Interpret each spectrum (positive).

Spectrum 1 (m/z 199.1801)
strong (>30%): 69.0706 [C5H9+] 74.0971 [C4H12N+] 199.1803 [precursor]
medium (5-30%): 72.0448 [C3H6NO+] 83.0861 [C6H11+] 98.9758 100.0759 [C5H10NO+ loss of C6H13N] 111.1171 [C8H15+ loss of C3H8N2O] 116.9861 156.1745 [C10H22N+ loss of HNCO]
weak (<5%): 55.0549 71.0862 97.1013 98.0967 117.1021 134.9969 135.0328
Annotation?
Likely formula C11H22N2O ([M+H]+, ion C11H23N2O+). Observed at 152 s.
Candidates for C11H22N2O [M+H]+, with the chance of each: 3-cyclohexyl-1,1-diethylurea, CCN(CC)C(=O)NC1CCCCC1 0.15; something else 0.85

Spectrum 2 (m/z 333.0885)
strong (>30%): 121.0285 [C7H5O2+] 138.9944 [C7H4ClO+] 233.0360 [C13H10ClO2+] 333.0884 [precursor]
medium (5-30%): 234.0395
weak (<5%): 139.9975 256.2631
Which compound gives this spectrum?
Likely formula C18H17ClO4 ([M+H]+, ion C18H18ClO4+). Likely class: Benzene and substituted derivatives. Observed at 156 s.
Candidates for C18H17ClO4 [M+H]+, with the chance of each: methyl 2-[4-(4-chlorobenzoyl)phenoxy]-2-methylpropanoate, COC(=O)C(C)(C)Oc1ccc(C(=O)c2ccc(Cl)cc2)cc1 0.23; 2-[4-(4-chlorobenzoyl)phenoxy]-2-methylbutanoic acid, CCC(C)(Oc1ccc(C(=O)c2ccc(Cl)cc2)cc1)C(=O)O 0.10; 3-[4-(4-chlorobenzoyl)phenoxy]-2,2-dimethylpropanoic acid, CC(C)(COc1ccc(C(=O)c2ccc(Cl)cc2)cc1)C(=O)O 0.04; ethyl 2-[4-(4-chlorobenzoyl)phenoxy]propanoate, CCOC(=O)C(C)Oc1ccc(C(=O)c2ccc(Cl)cc2)cc1 0.03; something else 0.60

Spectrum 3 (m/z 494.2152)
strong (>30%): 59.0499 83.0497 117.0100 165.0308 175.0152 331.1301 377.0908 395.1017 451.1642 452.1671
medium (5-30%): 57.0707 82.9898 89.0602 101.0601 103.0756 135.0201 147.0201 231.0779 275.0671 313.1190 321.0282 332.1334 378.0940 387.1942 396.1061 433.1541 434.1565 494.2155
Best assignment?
Fragments with one fitting formula: 103.0756 C5H11O2+, 101.0601 C5H9O2+, 89.0602 C4H9O2+, 83.0497 C5H7O+. Possible markers: 89.0602 (polyethylene glycol unit). Observed at 146 s.

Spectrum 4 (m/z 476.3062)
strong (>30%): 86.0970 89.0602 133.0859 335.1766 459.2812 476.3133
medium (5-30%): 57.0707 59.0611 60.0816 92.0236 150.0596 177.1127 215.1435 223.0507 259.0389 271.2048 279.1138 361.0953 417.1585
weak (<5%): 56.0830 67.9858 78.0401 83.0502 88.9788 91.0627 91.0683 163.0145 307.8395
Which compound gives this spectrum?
Precursor loses NH3 to 459.2812. Fragments with one fitting formula: 133.0859 C6H13O3+, 89.0602 C4H9O2+, 86.0970 C5H12N+. Possible markers: 133.0859 (polyethylene glycol unit), 89.0602 (polyethylene glycol unit), 86.0970 (leucine or isoleucine immonium). Observed at 187 s.

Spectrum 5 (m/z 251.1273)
strong (>30%): 133.0648 [C9H9O+] 209.1170 [C12H17O3+ loss of C2H2O]
medium (5-30%): 139.0388 [C7H7O3+] 153.0545 [C8H9O3+ loss of C6H10O] 209.1502
weak (<5%): 81.0704 123.0805 134.0681 135.0439 135.0805 [C9H11O+] 191.1433 205.1223 210.1199
Identity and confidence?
Likely formula C14H18O4 ([M+H]+, ion C14H19O4+). Likely class: Benzene and substituted derivatives. Observed at 152 s.

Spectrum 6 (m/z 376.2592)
strong (>30%): 376.2589 [precursor]
medium (5-30%): 57.0707 [C4H9+ (*C(C)(C)C)] 209.1286 [C11H17N2O2+] 292.2017 [C16H26N3O2+ (*Nc1cc(NC(=O)C(C)(C)C)cc(NC(=O)C(C)(C)C)c1)] 293.1839 302.1863 [C17H24N3O2+ loss of C4H10O] 331.2378 [C20H31N2O2+ loss of CH3NO]
weak (<5%): 81.0705 [C6H9+] 107.0863 [C8H11+] 123.1468 125.0706 [C6H9N2O+] 126.0552 [C6H8NO2+] 177.1693 197.0810 218.1289 [C12H16N3O+] 219.1125 [C12H15N2O2+] 247.1807 [C15H23N2O+] 275.1752 [C16H23N2O2+ (*c1cc(NC(=O)C(C)(C)C)cc(NC(=O)C(C)(C)C)c1)] 294.1881 303.1572 358.2480
Which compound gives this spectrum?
[M+H]+ of C21H33N3O3, probably CC(C)(C)C(=O)Nc1cc(NC(=O)C(C)(C)C)cc(NC(=O)C(C)(C)C)c1. Observed at 138 s.
Candidates for C21H33N3O3 [M+H]+, with the chance of each: CC(C)(C)C(=O)Nc1cc(NC(=O)C(C)(C)C)cc(NC(=O)C(C)(C)C)c1 0.73; something else 0.27

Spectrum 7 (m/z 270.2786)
strong (>30%): 76.0764 [C3H10NO+] 109.1015 [C8H13+] 121.0650 270.2788 [precursor]
medium (5-30%): 62.9854 67.0548 [C5H7+] 69.0706 [C5H9+] 71.0862 [C5H11+] 81.0705 [C6H9+] 83.0860 [C6H11+] 88.0038 89.0599 95.0858 [C7H11+] 97.1012 [C7H13+] 142.1599 [C9H20N+] 211.1804
Identity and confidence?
Best ion formula, uncertain: C17H36NO+. Observed at 185 s.

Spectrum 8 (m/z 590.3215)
strong (>30%): 104.1073 [C5H14NO+] 531.2479 [C27H41NaO7P+ loss of C3H9N] 590.3219 [precursor]
medium (5-30%): 86.0970 [C5H12N+] 146.9816 [C2H5NaO4P+] 532.2518
weak (<5%): 60.0816 67.0549 71.0736 79.0549 91.0547 93.0703 184.0732 407.2554
Identity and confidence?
Tentatively the lipid LPC 22:6 (C30H50NO7P, [M+Na]+). Observed at 181 s.

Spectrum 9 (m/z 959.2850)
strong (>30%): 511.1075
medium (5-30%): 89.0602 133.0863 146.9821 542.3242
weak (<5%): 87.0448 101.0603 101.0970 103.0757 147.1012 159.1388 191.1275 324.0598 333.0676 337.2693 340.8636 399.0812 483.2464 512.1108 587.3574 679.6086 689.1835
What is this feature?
Fragments with one fitting formula: 133.0863 C6H13O3+, 89.0602 C4H9O2+. Possible markers: 89.0602 (polyethylene glycol unit). Observed at 188 s.

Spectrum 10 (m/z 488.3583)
strong (>30%): 57.0707 [C4H9+ (*C(C)(C)C)] 89.0602 121.0649 [C8H9O+] 133.0859 165.0908 [C10H13O2+] 359.2060 471.3312 [C26H47O7+ loss of NH3] 488.3578 [precursor]
medium (5-30%): 87.0445 [C4H7O2+] 93.0704 [C7H9+] 119.0858 [C9H11+] 147.0802 [C10H11O+] 177.1120 209.1171 [C12H17O3+] 233.1896 277.2159 472.3349
weak (<5%): 91.0545 119.0491 135.0801 [C9H11O+] 149.0960 177.1271 271.1544 321.2431 360.2097
What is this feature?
[M+NH4]+ of C26H46O7, probably CC(C)(C)CC(C)(C)c1ccc(OCCOCCOCCOCCOCCOCCO)cc1. Likely class: Benzene and substituted derivatives. Observed at 179 s.
Candidates for C26H46O7 [M+NH4]+, with the chance of each: CC(C)(C)CC(C)(C)c1ccc(OCCOCCOCCOCCOCCOCCO)cc1 0.78; something else 0.22

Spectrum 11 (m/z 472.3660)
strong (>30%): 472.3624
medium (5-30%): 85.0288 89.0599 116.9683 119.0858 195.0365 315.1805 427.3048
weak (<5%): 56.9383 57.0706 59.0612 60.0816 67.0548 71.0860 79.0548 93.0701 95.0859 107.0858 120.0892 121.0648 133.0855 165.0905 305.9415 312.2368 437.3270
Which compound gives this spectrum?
Fragments with one fitting formula: 121.0648 C8H9O+, 119.0858 C9H11+, 107.0858 C8H11+, 95.0859 C7H11+, 93.0701 C7H9+, 89.0599 C4H9O2+, 85.0288 C4H5O2+, 79.0548 C6H7+, 71.0860 C5H11+, 67.0548 C5H7+, 57.0706 C4H9+. Possible markers: 89.0599 (polyethylene glycol unit), 85.0288 (the acylcarnitine marker). Observed at 182 s.

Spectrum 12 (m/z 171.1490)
strong (>30%): 72.0451 [C3H6NO+ loss of C6H13N] 87.0446 89.0714 [C3H9N2O+ loss of C6H10] 171.1490 [precursor]
medium (5-30%): 57.0707 [C4H9+] 83.0861 [C6H11+ loss of C3H8N2O] 111.0919 [C6H11N2+ loss of C3H8O] 115.0391
weak (<5%): 55.0549 [C4H7+] 70.0657 148.9768
What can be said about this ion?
Likely formula C9H18N2O ([M+H]+, ion C9H19N2O+). Observed at 168 s.
Candidates for C9H18N2O [M+H]+, with the chance of each: 3-Cyclohexyl-1,1-dimethylurea, CN(C)C(=O)NC1CCCCC1 0.28; something else 0.72

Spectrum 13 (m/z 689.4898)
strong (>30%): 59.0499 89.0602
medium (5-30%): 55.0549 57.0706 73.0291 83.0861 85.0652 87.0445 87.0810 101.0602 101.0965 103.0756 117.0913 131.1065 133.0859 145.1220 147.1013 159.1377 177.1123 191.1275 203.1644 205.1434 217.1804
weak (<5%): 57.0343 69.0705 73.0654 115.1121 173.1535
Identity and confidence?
Fragments with one fitting formula: 133.0859 C6H13O3+, 131.1065 C7H15O2+, 117.0913 C6H13O2+, 103.0756 C5H11O2+, 101.0965 C6H13O+, 101.0602 C5H9O2+, 89.0602 C4H9O2+, 87.0810 C5H11O+, 87.0445 C4H7O2+, 85.0652 C5H9O+, 83.0861 C6H11+, 73.0291 C3H5O2+, 55.0549 C4H7+. Possible markers: 133.0859 (polyethylene glycol unit), 89.0602 (polyethylene glycol unit). Observed at 154 s.

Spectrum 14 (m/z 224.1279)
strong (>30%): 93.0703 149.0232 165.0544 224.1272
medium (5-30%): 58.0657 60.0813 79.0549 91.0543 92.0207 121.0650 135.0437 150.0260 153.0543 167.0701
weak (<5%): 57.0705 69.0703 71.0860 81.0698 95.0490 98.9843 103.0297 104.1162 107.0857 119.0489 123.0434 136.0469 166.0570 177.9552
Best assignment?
Precursor loses C3H9N to 165.0544. Fragments with one fitting formula: 121.0650 C8H9O+, 93.0703 C7H9+, 91.0543 C7H7+, 81.0698 C6H9+, 79.0549 C6H7+, 60.0813 C3H10N+, 58.0657 C3H8N+, 57.0705 C4H9+. Possible markers: 91.0543 (benzyl or tropylium). Observed at 173 s.

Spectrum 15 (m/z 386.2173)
strong (>30%): 223.1325 [C13H19O3+]
medium (5-30%): 59.0612 99.0443 [C5H7O2+] 119.0853 [C9H11+] 224.1365 265.1430 283.1535
weak (<5%): 60.0817 105.0700 [C8H9+] 167.0703 [C9H11O3+] 268.2632
What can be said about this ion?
Best ion formula, uncertain: C19H32NO7+. Observed at 175 s.

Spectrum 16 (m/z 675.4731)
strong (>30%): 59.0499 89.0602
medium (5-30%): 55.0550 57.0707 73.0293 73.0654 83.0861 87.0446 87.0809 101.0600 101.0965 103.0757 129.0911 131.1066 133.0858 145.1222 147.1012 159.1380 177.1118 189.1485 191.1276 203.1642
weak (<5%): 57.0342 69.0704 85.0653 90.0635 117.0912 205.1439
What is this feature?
Fragments with one fitting formula: 159.1380 C9H19O2+, 145.1222 C8H17O2+, 133.0858 C6H13O3+, 131.1066 C7H15O2+, 129.0911 C7H13O2+, 103.0757 C5H11O2+, 101.0965 C6H13O+, 101.0600 C5H9O2+, 89.0602 C4H9O2+, 87.0809 C5H11O+, 87.0446 C4H7O2+, 83.0861 C6H11+, 73.0654 C4H9O+. Possible markers: 133.0858 (polyethylene glycol unit), 89.0602 (polyethylene glycol unit). Observed at 141 s.

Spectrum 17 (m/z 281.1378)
strong (>30%): 133.0648 [C9H9O+]
medium (5-30%): 69.0705 [C5H9+] 83.0860 [C6H11+] 95.0859 [C7H11+] 109.1014 [C8H13+]
weak (<5%): 57.0706 67.0548 81.0703 83.0494 95.0495 97.1016 105.0699 107.0858 [C8H11+] 113.0601 123.1167 134.0682 135.0803 149.0230 150.0265 281.1382 [precursor]
Annotation?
Likely formula C15H20O5 ([M+H]+, ion C15H21O5+). Observed at 151 s.

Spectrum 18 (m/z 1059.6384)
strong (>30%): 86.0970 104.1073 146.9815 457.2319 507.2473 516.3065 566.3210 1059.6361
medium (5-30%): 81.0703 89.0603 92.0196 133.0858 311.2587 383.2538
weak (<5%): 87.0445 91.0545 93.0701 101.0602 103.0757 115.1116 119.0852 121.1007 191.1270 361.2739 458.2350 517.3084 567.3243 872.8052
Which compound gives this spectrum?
Fragments with one fitting formula: 133.0858 C6H13O3+, 104.1073 C5H14NO+, 89.0603 C4H9O2+, 86.0970 C5H12N+, 81.0703 C6H9+. Possible markers: 104.1073 (choline), 89.0603 (polyethylene glycol unit), 86.0970 (leucine or isoleucine immonium). Observed at 185 s.

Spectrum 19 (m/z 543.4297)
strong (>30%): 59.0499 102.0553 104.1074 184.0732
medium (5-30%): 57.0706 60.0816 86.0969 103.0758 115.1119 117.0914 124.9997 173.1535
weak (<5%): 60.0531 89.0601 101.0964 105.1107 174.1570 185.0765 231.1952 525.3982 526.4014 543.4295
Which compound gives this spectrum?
Fragments with one fitting formula: 117.0914 C6H13O2+, 115.1119 C7H15O+, 104.1074 C5H14NO+, 103.0758 C5H11O2+, 102.0553 C4H8NO2+, 86.0969 C5H12N+. Possible markers: 104.1074 (choline). Observed at 169 s.

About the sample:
Source: Homo sapiens
Mass spectrometer: Q-Exactive MS
Study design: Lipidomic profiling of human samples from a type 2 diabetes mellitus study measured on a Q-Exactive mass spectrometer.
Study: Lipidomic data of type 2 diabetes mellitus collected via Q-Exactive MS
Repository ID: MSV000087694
